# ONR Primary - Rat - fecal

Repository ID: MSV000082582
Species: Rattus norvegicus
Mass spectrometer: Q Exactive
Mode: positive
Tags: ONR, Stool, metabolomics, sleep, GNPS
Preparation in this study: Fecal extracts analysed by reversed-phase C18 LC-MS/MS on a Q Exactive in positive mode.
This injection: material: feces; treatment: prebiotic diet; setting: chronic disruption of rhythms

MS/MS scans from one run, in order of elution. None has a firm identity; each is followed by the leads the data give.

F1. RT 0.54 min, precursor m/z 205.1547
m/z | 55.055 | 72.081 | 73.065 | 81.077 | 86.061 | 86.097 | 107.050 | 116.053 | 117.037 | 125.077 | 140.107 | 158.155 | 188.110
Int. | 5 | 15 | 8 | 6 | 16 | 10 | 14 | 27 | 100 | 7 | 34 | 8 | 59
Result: Tentative composition C9H21N2O3+. This ion alone may not settle the call.

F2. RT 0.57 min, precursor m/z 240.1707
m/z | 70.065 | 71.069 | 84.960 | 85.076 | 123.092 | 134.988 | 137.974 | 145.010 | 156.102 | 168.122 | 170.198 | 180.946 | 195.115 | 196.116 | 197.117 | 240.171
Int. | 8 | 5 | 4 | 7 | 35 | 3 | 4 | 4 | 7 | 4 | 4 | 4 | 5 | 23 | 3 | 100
annotation | C4H8N+ | - | - | C4H9N2+ | C7H11N2+ | - | - | - | C8H14NO2+ loss of C4H8N2 | - | - | - | - | - | - | C12H22N3O2+ (precursor)
Result: Tentative composition C12H22N3O2+. This ion alone may not settle the call.

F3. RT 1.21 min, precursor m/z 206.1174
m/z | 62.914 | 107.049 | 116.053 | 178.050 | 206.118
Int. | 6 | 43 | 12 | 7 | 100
annotation | - | C7H7O+ loss of C5H9NO | - | - | C12H16NO2+ (precursor)
Result: Tentative composition C12H16NO2+.

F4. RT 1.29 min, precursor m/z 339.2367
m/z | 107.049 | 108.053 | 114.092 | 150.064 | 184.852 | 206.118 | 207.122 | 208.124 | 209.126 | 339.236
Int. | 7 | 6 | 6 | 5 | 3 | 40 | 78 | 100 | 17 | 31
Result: By mass alone: 114.092 C6H12NO+, 107.049 C7H7O+.

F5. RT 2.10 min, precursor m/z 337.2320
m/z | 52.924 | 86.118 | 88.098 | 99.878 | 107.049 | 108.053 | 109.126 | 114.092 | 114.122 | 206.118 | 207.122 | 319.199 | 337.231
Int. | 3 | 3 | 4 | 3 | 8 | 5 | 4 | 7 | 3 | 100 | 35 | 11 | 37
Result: By mass alone: 114.092 C6H12NO+, 107.049 C7H7O+.

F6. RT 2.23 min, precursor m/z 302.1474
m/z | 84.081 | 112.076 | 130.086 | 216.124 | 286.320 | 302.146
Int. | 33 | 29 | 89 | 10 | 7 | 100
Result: By mass alone: 130.086 C6H12NO2+, 112.076 C6H10NO+, 84.081 C5H10N+. Possible markers: 84.081 (lysine or pipecolate immonium).

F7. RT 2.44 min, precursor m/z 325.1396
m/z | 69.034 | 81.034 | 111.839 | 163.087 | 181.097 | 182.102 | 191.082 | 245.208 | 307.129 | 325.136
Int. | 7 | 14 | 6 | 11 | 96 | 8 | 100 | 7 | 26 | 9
annotation | C4H5O+ | C5H5O+ | - | C9H11N2O+ | C9H13N2O2+ | - | C10H11N2O2+ from *n1c(=O)c(=O)[nH]c2cc(C)c(C)cc21 | - | C15H19N2O5+ loss of H2O | C15H21N2O6+ (precursor)
Result: [M+H]+ of C15H20N2O6, probably Quinoxalinedione + 2Methyl +, Cc1cc2[nH]c(=O)c(=O)n(CC(O)C(O)C(O)CO)c2cc1C. Class: Diazanaphthalenes.
Possible structures for C15H20N2O6 [M+H]+ (probability): Quinoxalinedione + 2Methyl +, Cc1cc2[nH]c(=O)c(=O)n(CC(O)C(O)C(O)CO)c2cc1C (0.84) | none of these (0.16)

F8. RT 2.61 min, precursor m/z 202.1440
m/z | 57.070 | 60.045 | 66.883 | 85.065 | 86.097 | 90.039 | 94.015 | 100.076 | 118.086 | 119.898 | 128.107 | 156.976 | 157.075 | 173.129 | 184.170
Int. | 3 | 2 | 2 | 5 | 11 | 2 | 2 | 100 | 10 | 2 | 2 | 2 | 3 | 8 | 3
annotation | - | - | - | C5H9O+ | C5H12N+ | - | - | C5H10NO+ | C5H12NO2+ loss of C5H8O | - | - | - | - | - | -
Result: C10H20NO3+; most likely C10H19NO3 as [M+H]+. No structure assigned.
Possible structures for C10H19NO3 [M+H]+ (probability): Val-C5:0, CCCCC(=O)NC(C(=O)O)C(C)C (0.06) | 5-(pentanoylamino)pentanoic acid, CCCCC(=O)NCCCCC(=O)O (in silico) (0.04) | none of these (0.90)

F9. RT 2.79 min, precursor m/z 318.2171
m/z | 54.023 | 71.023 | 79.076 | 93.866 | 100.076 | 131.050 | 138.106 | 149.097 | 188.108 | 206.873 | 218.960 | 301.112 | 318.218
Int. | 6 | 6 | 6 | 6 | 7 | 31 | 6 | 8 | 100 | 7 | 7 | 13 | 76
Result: By mass alone: 149.097 C10H13O+, 100.076 C5H10NO+. Ranked ion formulas (unconfirmed): C18H28N3O2+ (50% of fragment height).

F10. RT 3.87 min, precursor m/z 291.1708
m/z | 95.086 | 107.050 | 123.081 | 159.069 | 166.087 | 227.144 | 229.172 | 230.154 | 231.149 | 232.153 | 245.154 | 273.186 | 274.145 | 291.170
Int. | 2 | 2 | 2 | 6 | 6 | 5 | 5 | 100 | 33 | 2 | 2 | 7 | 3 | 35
annotation | - | - | - | - | C9H12NO2+ | - | - | C15H20NO+ loss of CH3NO2 | C14H19N2O+ loss of C2H4O2 | - | - | - | - | C16H23N2O3+ (precursor)
Result: Tentative composition C16H23N2O3+.

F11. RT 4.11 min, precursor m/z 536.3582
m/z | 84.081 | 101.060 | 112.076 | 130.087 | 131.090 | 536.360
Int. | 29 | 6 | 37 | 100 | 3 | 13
annotation | C5H10N+ | C5H9O2+ | C6H10NO+ | C6H12NO2+ | - | C30H50NO7+ (precursor)
Result: Tentative composition C30H50NO7+. This ion alone may not settle the call.

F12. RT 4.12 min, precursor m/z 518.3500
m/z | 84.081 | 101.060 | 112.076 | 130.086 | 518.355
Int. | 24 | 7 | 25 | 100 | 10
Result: By mass alone: 130.086 C6H12NO2+, 112.076 C6H10NO+, 101.060 C5H9O2+, 84.081 C5H10N+. Possible markers: 84.081 (lysine or pipecolate immonium).

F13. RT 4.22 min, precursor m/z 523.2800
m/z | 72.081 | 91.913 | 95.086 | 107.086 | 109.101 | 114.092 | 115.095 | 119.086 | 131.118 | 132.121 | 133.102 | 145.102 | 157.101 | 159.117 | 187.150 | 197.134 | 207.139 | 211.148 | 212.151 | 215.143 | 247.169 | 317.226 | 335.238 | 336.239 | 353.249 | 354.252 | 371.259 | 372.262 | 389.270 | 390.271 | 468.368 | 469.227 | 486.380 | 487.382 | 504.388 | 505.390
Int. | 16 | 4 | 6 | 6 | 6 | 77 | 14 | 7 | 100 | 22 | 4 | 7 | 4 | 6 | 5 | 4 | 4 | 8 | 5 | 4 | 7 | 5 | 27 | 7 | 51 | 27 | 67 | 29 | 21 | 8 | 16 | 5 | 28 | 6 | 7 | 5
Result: By mass alone: 159.117 C12H15+, 145.102 C11H13+, 131.118 C6H15N2O+, 119.086 C9H11+, 114.092 C6H12NO+, 109.101 C8H13+, 107.086 C8H11+, 95.086 C7H11+, 72.081 C4H10N+. Ranked ion formulas (unconfirmed): C30H39N2O6+ (76% of fragment height).

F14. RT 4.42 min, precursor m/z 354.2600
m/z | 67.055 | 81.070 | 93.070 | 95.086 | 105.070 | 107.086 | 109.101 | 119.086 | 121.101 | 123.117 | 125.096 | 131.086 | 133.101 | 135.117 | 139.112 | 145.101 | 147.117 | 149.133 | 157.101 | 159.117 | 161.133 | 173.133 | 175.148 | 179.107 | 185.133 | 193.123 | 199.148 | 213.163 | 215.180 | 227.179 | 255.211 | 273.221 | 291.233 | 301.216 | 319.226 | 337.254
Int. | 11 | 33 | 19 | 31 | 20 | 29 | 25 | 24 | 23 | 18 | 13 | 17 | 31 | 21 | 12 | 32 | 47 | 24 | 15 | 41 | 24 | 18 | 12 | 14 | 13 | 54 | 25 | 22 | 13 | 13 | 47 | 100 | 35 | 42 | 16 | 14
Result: By mass alone: 149.133 C11H17+, 147.117 C11H15+, 145.101 C11H13+, 139.112 C9H15O+, 135.117 C10H15+, 133.101 C10H13+, 131.086 C10H11+, 125.096 C8H13O+, 123.117 C9H15+, 121.101 C9H13+, 119.086 C9H11+, 109.101 C8H13+, 107.086 C8H11+, 105.070 C8H9+, 95.086 C7H11+, 93.070 C7H9+, 81.070 C6H9+, 67.055 C5H7+.

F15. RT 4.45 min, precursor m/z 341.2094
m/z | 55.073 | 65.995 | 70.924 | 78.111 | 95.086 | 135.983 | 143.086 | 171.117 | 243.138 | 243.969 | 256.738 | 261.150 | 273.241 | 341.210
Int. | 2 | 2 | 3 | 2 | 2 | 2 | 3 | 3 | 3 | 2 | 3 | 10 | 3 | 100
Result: Ion formula C20H30NaO3+; adduct and structure open. This ion alone may not settle the call.

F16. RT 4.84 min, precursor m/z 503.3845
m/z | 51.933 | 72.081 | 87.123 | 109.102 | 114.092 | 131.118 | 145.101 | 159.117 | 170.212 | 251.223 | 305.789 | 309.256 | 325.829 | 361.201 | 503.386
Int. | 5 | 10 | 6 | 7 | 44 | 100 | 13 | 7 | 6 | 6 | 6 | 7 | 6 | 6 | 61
annotation | - | C4H10N+ | - | C8H13+ | C6H12NO+ | C6H15N2O+ | C11H13+ | C12H15+ | - | - | - | - | - | - | C30H51N2O4+ (precursor)
Result: C30H51N2O4+; most likely C30H50N2O4 as [M+H]+. No structure assigned. Class: Steroids and steroid derivatives.
Possible structures for C30H50N2O4 [M+H]+ (probability): CC(=O)NCCCCNC(=O)CCC(C)C1CCC2C3CCC4CC(O)CCC4(C)C3CC(=O)C12C (in silico) (0.13) | CC(=O)NCCCCNC(=O)CC=C(C)C1CCC2C3C(O)CC4CC(O)CCC4(C)C3CCC12C (in silico) (0.03) | none of these (0.84)
